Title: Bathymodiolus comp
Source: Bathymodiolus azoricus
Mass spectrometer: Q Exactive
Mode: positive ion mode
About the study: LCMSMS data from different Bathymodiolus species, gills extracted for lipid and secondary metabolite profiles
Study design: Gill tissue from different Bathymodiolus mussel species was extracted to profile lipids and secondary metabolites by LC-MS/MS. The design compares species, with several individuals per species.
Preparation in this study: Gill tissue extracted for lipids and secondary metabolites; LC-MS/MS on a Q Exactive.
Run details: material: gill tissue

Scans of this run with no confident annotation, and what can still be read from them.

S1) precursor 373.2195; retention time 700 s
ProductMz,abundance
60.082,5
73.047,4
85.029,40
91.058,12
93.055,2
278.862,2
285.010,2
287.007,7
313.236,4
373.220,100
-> Low-mass fragments fit 93.055 C3H9O3+, 85.029 C4H5O2+. Formula: undetermined. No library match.

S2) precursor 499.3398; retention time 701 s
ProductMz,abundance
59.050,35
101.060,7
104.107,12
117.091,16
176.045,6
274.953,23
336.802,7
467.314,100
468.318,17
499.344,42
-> Likely formula C29H48O5 ([M+Na]+, ion C29H48NaO5+).
Peaks:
m/z 59.050 C3H7O+
m/z 101.060 C5H9O2+
m/z 117.091 C6H13O2+
m/z 467.314 C28H44NaO4+ (loss of CH4O)
m/z 499.344 C29H48NaO5+ (precursor)

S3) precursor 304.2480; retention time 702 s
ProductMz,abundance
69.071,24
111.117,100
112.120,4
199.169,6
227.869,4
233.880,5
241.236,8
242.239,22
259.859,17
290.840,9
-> [M+NH4]+ of C16H30O4; best candidate, uncertain: 2,2,4-Trimethyl-1,3-pentadienol diisobutyrate, CC(C)C(=O)OCC(C)(C)C(OC(=O)C(C)C)C(C)C.
Structure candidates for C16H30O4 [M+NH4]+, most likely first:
2,2,4-Trimethyl-1,3-pentadienol diisobutyrate, CC(C)C(=O)OCC(C)(C)C(OC(=O)C(C)C)C(C)C: 69%
(3-butanoyloxy-2,2,4-trimethylpentyl) butanoate, CCCC(=O)OCC(C)(C)C(OC(=O)CCC)C(C)C: 5%
not listed: 26%
Peaks:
m/z 69.071 C5H9+
m/z 111.117 C8H15+
m/z 199.169 C12H23O2+

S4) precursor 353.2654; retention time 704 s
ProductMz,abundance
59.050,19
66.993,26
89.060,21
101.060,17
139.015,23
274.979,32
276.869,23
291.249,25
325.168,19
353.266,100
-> Low-mass fragments fit 101.060 C5H9O2+, 89.060 C4H9O2+, 59.050 C3H7O+. Formula: undetermined. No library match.

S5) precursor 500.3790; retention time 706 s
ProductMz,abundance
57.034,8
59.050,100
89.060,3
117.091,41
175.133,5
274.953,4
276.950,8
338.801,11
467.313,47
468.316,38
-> [M+NH4]+ of C24H50O9; best candidate, uncertain: PPG (8), CC(O)COC(C)COC(C)COC(C)COC(C)COC(C)COC(C)COC(C)CO. Likely class: Organooxygen compounds.
Structure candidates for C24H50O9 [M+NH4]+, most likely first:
PPG (8), CC(O)COC(C)COC(C)COC(C)COC(C)COC(C)COC(C)COC(C)CO: 57%
not listed: 43%
Peaks:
m/z 57.034 C3H5O+
m/z 59.050 C3H7O+
m/z 117.091 C6H13O2+
m/z 175.133 C9H19O3+

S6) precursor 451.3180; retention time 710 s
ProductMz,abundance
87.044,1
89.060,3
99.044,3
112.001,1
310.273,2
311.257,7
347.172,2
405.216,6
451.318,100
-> Low-mass fragments fit 99.044 C5H7O2+, 89.060 C4H9O2+. Formula: undetermined. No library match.

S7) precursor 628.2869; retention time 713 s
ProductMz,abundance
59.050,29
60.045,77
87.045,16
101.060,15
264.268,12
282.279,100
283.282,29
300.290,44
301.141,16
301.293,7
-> Low-mass fragments fit 101.060 C5H9O2+, 87.045 C4H7O2+, 60.045 C2H6NO+, 59.050 C3H7O+. Formula: undetermined. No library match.

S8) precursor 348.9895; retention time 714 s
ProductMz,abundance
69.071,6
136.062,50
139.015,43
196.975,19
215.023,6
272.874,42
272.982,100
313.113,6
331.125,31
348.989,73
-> Likely Tris(1-chloro-2-propyl)phosphate, CC(CCl)OP(=O)(OC(C)CCl)OC(C)CCl or a close isomer (C9H18Cl3O4P, [M+Na]+).

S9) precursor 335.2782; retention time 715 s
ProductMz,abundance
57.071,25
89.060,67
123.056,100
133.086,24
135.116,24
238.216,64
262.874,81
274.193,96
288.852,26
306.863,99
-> Ion formula probably C18H39O5+. Some main peaks are unassigned, so the spectrum may be mixed.

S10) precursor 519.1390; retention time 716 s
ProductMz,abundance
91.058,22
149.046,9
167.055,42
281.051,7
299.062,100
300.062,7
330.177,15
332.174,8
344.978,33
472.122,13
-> Reads as siloxane background ion.

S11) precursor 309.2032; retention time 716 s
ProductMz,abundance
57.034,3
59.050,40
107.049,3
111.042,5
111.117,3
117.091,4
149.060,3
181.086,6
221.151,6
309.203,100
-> [M+Na]+ of C16H30O4; best candidate, uncertain: 2,2,4-Trimethyl-1,3-pentadienol diisobutyrate, CC(C)C(=O)OCC(C)(C)C(OC(=O)C(C)C)C(C)C.
Structure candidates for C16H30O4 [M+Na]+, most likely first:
2,2,4-Trimethyl-1,3-pentadienol diisobutyrate, CC(C)C(=O)OCC(C)(C)C(OC(=O)C(C)C)C(C)C: 52%
not listed: 48%
Peaks:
m/z 57.034 C3H5O+
m/z 59.050 C3H7O+
m/z 107.049 C7H7O+
m/z 111.042 C4H8NaO2+
m/z 111.117 C8H15+
m/z 117.091 C6H13O2+
m/z 221.151 C12H22NaO2+ (loss of C4H8O2)
m/z 309.203 C16H30NaO4+ (precursor)

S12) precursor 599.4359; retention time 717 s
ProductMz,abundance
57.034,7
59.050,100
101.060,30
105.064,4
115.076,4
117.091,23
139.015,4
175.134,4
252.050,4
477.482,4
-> [M+H]+ of C30H62O11; a weak lead is CC(O)COC(C)COC(C)COC(C)COC(C)COCC(C)OCC(C)OCC(C)OCC(C)OCC(C)O or something close to it. Likely class: Organooxygen compounds.
Structure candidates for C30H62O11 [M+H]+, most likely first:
PPG (10), CC(O)COC(C)COC(C)COC(C)COC(C)COC(C)COC(C)COC(C)COC(C)COC(C)CO: 30%
CC(O)COC(C)COC(C)COC(C)COC(C)COCC(C)OCC(C)OCC(C)OCC(C)OCC(C)O: 13%
not listed: 57%
Peaks:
m/z 57.034 C3H5O+
m/z 59.050 C3H7O+
m/z 101.060 C5H9O2+
m/z 115.076 C6H11O2+
m/z 117.091 C6H13O2+

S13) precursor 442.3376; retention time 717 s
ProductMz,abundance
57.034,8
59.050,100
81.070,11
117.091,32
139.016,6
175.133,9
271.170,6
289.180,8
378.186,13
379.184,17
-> Likely PPG (7), CC(O)COC(C)COC(C)COC(C)COC(C)COC(C)COC(C)CO or a close isomer (C21H44O8, [M+NH4]+). Likely class: Organooxygen compounds.
Structure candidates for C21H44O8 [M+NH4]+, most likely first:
PPG (7), CC(O)COC(C)COC(C)COC(C)COC(C)COC(C)COC(C)CO: 32%
CC(O)COCC(C)OCC(C)OCC(C)OCC(C)OCC(C)OCC(C)O: 6%
not listed: 62%
Peaks:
m/z 57.034 C3H5O+
m/z 59.050 C3H7O+
m/z 81.070 C6H9+
m/z 117.091 C6H13O2+
m/z 175.133 C9H19O3+

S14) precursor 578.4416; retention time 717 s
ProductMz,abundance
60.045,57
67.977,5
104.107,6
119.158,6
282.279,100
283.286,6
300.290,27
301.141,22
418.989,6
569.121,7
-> Low-mass fragments fit 104.107 C5H14NO+. Formula: undetermined. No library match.

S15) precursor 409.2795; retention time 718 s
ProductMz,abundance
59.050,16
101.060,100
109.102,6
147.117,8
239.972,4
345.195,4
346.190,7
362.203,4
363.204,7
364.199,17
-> Ion formula probably C20H41O8+.
Peaks:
m/z 59.050 C3H7O+
m/z 101.060 C5H9O2+
m/z 109.102 C8H13+
m/z 147.117 C11H15+

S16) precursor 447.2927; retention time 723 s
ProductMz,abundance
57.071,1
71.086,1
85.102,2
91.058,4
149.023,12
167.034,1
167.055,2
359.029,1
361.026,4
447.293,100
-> The ion is C21H44NaO8+. This ion alone may not settle the call.

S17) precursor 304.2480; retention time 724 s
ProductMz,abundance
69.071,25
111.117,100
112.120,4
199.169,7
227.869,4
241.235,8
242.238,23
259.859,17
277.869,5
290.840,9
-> [M+NH4]+ of C16H30O4; best candidate, uncertain: 2,2,4-Trimethyl-1,3-pentadienol diisobutyrate, CC(C)C(=O)OCC(C)(C)C(OC(=O)C(C)C)C(C)C.
Structure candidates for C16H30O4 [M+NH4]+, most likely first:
2,2,4-Trimethyl-1,3-pentadienol diisobutyrate, CC(C)C(=O)OCC(C)(C)C(OC(=O)C(C)C)C(C)C: 69%
(3-butanoyloxy-2,2,4-trimethylpentyl) butanoate, CCCC(=O)OCC(C)(C)C(OC(=O)CCC)C(C)C: 5%
not listed: 26%
Peaks:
m/z 69.071 C5H9+
m/z 111.117 C8H15+
m/z 199.169 C12H23O2+

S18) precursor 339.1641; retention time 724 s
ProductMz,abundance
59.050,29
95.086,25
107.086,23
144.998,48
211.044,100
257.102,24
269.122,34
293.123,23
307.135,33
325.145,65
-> Losses from the precursor: C2H6O to 293.123. Low-mass fragments fit 107.086 C8H11+, 95.086 C7H11+. Formula: undetermined. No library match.

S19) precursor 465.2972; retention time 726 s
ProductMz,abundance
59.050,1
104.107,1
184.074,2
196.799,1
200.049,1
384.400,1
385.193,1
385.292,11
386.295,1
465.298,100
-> The ion is C28H42NaO4+. This ion alone may not settle the call.

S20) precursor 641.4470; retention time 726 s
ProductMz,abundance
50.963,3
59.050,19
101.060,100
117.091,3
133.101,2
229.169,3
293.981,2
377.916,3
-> Ion formula probably C32H65O12+.
Structure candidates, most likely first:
2-[2-[2-(2-ethoxypropoxy)propoxy]propoxy]propyl acetate, CCOC(C)COC(C)COC(C)COC(C)COC(C)=O as [2M+H]+: 11%
CC(=O)OC(C)COC(C)COC(C)COC(C)COC(C)COC(C)COC(C)COC(C)COC(C)COC(C)CO as [M+H]+ (in silico): 8%
not listed: 81%
Peaks:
m/z 59.050 C3H7O+
m/z 101.060 C5H9O2+

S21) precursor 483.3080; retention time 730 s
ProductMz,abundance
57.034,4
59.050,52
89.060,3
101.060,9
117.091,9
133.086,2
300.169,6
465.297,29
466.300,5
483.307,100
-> Low-mass fragments fit 117.091 C6H13O2+, 101.060 C5H9O2+, 89.060 C4H9O2+. Formula: undetermined. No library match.

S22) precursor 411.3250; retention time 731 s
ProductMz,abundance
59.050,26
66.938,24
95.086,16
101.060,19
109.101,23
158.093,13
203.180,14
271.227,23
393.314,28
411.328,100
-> Ion formula probably C28H43O2+.
Peaks:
m/z 59.050 C3H7O+
m/z 95.086 C7H11+
m/z 101.060 C5H9O2+
m/z 109.101 C8H13+
m/z 203.180 C15H23+
m/z 411.328 C28H43O2+ (precursor)

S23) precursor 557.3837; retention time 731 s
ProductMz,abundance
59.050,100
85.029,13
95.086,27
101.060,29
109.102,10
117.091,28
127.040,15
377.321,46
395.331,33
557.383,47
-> Ion formula probably C34H53O6+.
Peaks:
m/z 59.050 C3H7O+
m/z 85.029 C4H5O2+
m/z 95.086 C7H11+
m/z 101.060 C5H9O2+
m/z 109.102 C8H13+
m/z 117.091 C6H13O2+
m/z 127.040 C6H7O3+
m/z 377.321 C28H41+
m/z 395.331 C28H43O+
m/z 557.383 C34H53O6+ (precursor)

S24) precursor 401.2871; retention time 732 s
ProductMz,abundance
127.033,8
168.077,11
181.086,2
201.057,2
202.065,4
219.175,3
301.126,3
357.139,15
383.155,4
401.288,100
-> Ion formula probably C18H37N6O4+. The call may need more than this one scan.

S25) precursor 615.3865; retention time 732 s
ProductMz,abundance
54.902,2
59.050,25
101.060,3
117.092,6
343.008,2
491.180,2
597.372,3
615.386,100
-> Ion formula probably C34H56NaO8+.
Peaks:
m/z 59.050 C3H7O+
m/z 101.060 C5H9O2+
m/z 117.092 C6H13O2+
m/z 615.386 C34H56NaO8+ (precursor)

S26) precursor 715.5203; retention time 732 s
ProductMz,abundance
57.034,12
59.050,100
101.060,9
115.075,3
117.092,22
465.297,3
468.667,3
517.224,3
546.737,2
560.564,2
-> Likely PPG (12), CC(O)COC(C)COC(C)COC(C)COC(C)COC(C)COC(C)COC(C)COC(C)COC(C)COC(C)COC(C)CO (C36H74O13, [M+H]+).
Structure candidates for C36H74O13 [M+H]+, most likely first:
PPG (12), CC(O)COC(C)COC(C)COC(C)COC(C)COC(C)COC(C)COC(C)COC(C)COC(C)COC(C)COC(C)CO: 89%
not listed: 11%
Peaks:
m/z 57.034 C3H5O+
m/z 59.050 C3H7O+
m/z 101.060 C5H9O2+
m/z 117.092 C6H13O2+

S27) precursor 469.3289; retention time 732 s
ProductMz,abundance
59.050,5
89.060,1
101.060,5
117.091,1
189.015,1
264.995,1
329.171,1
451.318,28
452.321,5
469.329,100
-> Likely formula C28H46O4 ([M+Na]+, ion C28H46NaO4+).

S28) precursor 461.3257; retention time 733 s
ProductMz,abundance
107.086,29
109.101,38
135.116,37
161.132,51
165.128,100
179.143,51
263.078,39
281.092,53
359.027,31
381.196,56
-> Ion formula probably C28H45O5+.
Peaks:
m/z 107.086 C8H11+
m/z 109.101 C8H13+
m/z 135.116 C10H15+
m/z 161.132 C12H17+
m/z 165.128 C11H17O+

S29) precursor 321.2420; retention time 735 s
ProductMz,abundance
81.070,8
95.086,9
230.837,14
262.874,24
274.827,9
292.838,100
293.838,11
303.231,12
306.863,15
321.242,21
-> Losses from the precursor: H2O to 303.231. Low-mass fragments fit 95.086 C7H11+, 81.070 C6H9+. Formula: undetermined. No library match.

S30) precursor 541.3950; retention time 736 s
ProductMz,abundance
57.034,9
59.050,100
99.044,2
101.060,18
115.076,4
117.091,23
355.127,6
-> Likely PPG (9), CC(O)COC(C)COC(C)COC(C)COC(C)COC(C)COC(C)COC(C)COC(C)CO (C27H56O10, [M+H]+).
Structure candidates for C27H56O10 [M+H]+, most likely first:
PPG (9), CC(O)COC(C)COC(C)COC(C)COC(C)COC(C)COC(C)COC(C)COC(C)CO: 71%
not listed: 29%
Peaks:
m/z 57.034 C3H5O+
m/z 59.050 C3H7O+
m/z 101.060 C5H9O2+
m/z 117.091 C6H13O2+

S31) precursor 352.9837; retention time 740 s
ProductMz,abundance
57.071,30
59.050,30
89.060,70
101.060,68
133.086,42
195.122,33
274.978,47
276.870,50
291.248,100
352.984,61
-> Low-mass fragments fit 101.060 C5H9O2+, 89.060 C4H9O2+, 59.050 C3H7O+, 57.071 C4H9+. Formula: undetermined. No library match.

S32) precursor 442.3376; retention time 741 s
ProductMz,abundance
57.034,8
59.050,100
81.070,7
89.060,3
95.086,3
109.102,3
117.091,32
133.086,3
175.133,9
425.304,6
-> Likely PPG (7), CC(O)COC(C)COC(C)COC(C)COC(C)COC(C)COC(C)CO (C21H44O8, [M+NH4]+). Likely class: Organooxygen compounds.
Structure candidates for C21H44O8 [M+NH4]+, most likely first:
PPG (7), CC(O)COC(C)COC(C)COC(C)COC(C)COC(C)COC(C)CO: 83%
CC(O)COCC(C)OCC(C)OCC(C)OCC(C)OCC(C)OCC(C)O: 3%
not listed: 14%
Peaks:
m/z 57.034 C3H5O+
m/z 59.050 C3H7O+
m/z 81.070 C6H9+
m/z 117.091 C6H13O2+
m/z 175.133 C9H19O3+

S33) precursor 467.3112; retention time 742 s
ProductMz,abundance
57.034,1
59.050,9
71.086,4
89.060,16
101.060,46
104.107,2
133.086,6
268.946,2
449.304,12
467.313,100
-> Low-mass fragments fit 133.086 C6H13O3+, 101.060 C5H9O2+, 89.060 C4H9O2+, 71.086 C5H11+. Candidate ion formulas, none certain: C23H48O7P+ (score 0.34, explains 57%). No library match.

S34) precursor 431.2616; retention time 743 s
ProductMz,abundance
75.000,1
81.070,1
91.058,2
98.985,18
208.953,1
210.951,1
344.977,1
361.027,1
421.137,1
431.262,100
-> Ion formula probably C20H40NaO8+. This ion alone may not settle the call.
Peaks:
m/z 81.070 C6H9+
m/z 431.262 C20H40NaO8+ (precursor)
